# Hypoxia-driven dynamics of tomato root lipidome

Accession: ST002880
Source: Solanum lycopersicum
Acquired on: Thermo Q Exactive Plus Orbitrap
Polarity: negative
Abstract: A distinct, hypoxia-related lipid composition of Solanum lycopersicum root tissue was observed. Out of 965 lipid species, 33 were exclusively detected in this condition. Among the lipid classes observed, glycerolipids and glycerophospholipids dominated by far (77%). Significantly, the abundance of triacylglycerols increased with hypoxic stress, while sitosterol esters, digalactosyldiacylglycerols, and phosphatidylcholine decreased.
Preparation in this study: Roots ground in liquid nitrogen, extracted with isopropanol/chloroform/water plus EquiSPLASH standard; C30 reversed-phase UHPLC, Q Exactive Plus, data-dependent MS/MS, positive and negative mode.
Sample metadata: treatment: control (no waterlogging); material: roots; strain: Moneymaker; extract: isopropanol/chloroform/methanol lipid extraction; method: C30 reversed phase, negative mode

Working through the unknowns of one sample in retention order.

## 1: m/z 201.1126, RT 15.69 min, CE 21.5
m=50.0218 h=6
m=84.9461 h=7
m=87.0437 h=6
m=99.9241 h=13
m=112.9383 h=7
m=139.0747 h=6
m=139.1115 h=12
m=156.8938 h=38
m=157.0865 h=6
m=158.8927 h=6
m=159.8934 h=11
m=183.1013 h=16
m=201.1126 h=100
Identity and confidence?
Best ion formula, uncertain: C10H17O4-. This scan alone may not settle the call. The spectrum may be mixed.

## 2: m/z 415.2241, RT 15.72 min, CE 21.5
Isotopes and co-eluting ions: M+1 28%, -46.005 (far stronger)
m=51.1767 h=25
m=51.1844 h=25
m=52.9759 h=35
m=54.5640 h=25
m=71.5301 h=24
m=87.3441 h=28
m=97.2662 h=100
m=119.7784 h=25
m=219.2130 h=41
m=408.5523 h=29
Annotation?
Best ion formula, uncertain: C23H31N2O5-. Another ion of the same compound would help confirm this. Much of the strong signal is not assigned to this ion.

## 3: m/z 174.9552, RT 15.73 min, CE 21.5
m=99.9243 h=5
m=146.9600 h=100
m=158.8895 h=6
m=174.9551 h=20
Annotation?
Reads as inorganic or metal-containing ion. This scan alone may not settle the call. (p = 0.78)

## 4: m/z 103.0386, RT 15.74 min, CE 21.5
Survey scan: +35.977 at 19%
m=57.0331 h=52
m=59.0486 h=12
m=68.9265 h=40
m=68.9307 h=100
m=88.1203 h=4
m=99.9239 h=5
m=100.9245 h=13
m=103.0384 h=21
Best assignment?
Precursor loses CO2 to 59.0486, CH2O2 to 57.0331.

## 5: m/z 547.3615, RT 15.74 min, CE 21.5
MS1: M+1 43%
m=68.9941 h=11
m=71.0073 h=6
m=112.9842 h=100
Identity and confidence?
Best ion formula, uncertain: C30H50F3O5-. Another ion of the same compound would help confirm this.

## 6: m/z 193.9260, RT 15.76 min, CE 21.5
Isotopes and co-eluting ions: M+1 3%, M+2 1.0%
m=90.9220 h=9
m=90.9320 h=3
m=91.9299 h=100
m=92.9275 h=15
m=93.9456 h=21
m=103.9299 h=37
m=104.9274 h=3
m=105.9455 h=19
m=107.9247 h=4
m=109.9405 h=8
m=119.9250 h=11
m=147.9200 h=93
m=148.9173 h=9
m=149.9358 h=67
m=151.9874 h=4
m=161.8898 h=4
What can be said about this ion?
Reads as inorganic or metal-containing ion. (p = 0.80)

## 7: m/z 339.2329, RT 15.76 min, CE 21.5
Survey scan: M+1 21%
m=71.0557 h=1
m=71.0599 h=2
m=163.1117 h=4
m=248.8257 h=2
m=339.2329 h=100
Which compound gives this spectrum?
Best ion formula, uncertain: C23H31O2-.

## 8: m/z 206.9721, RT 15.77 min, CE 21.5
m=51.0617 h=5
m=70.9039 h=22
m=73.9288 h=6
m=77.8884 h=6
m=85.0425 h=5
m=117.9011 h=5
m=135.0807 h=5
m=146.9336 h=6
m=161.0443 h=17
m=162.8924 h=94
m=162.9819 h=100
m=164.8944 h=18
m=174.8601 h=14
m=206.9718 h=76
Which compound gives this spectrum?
Reads as inorganic or metal-containing ion. (p = 0.80) The spectrum may be mixed.

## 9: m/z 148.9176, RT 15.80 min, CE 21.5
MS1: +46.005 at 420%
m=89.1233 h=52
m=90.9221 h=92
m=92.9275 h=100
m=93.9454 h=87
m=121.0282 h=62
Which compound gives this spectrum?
Reads as inorganic or metal-containing ion. (p = 0.80)

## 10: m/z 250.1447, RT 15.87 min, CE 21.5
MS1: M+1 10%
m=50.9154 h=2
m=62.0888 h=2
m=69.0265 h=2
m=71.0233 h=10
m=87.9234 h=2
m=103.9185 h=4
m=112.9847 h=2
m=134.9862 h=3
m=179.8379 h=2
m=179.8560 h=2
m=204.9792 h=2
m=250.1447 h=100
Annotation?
Reads as inorganic or metal-containing ion. This scan alone may not settle the call. (p = 0.78)

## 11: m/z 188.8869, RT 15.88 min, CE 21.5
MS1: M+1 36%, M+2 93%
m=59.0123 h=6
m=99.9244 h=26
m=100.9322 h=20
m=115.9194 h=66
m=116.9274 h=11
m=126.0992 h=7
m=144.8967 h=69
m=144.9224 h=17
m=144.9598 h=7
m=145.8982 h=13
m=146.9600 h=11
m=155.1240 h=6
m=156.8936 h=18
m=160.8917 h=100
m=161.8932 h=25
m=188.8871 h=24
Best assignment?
Reads as inorganic or metal-containing ion. (p = 0.80)

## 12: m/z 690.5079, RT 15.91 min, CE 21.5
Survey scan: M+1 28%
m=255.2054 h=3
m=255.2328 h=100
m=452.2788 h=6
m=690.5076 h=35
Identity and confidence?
Likely the lipid PE 32:0 (C37H74NO8P, [M-H]-). (p = 0.82).
Annotated peaks: 255.2328 C16H31O2-; 452.2788 C21H43NO7P-; 690.5076 precursor

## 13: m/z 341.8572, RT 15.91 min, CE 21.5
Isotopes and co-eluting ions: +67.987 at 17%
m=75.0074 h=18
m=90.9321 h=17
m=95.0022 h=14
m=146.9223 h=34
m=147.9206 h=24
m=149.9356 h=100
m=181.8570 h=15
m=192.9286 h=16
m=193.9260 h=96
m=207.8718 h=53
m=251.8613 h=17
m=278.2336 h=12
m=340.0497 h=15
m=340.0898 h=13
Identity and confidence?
Reads as inorganic or metal-containing ion. (p = 0.80)

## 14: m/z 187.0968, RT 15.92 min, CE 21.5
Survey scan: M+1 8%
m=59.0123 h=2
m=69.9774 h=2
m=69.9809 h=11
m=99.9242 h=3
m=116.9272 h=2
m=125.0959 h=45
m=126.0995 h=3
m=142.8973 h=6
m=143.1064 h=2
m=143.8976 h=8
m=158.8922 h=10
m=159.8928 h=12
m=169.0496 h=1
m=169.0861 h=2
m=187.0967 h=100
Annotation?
Reads as inorganic or metal-containing ion. This scan alone may not settle the call. (p = 0.78)

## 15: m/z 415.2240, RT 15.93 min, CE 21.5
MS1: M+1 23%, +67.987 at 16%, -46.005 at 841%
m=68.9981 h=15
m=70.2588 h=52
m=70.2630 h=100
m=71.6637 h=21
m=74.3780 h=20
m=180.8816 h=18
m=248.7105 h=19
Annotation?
Best ion formula, uncertain: C23H31N2O5-. Another ion of the same compound would help confirm this. Much of the strong signal is not assigned to this ion.

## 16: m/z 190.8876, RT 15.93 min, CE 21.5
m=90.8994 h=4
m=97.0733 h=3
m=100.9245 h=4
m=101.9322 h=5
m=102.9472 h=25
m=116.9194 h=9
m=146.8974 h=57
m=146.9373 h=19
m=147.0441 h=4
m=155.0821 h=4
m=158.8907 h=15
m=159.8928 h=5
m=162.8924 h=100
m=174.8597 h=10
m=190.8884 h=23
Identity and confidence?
Reads as inorganic or metal-containing ion. (p = 0.80) The spectrum may be mixed.

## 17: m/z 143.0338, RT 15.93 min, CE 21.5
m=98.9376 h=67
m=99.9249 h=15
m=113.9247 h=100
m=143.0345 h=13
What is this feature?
Reads as inorganic or metal-containing ion. (p = 0.80) The spectrum may be mixed.

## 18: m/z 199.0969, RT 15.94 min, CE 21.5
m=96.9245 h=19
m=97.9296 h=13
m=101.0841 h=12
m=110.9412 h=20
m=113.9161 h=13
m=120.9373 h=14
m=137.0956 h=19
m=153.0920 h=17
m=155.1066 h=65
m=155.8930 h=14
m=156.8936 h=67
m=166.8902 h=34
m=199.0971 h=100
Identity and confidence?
Precursor loses CO2 to 155.1066. The spectrum may be mixed.

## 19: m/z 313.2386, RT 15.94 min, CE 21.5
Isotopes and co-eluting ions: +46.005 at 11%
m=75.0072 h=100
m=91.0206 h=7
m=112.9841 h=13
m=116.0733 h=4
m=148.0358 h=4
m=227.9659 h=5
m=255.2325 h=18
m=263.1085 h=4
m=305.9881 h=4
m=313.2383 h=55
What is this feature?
C18H33O4-; most likely C18H34O4 as [M-H]-. No structure assigned. Much of the strong signal is not assigned to this ion.
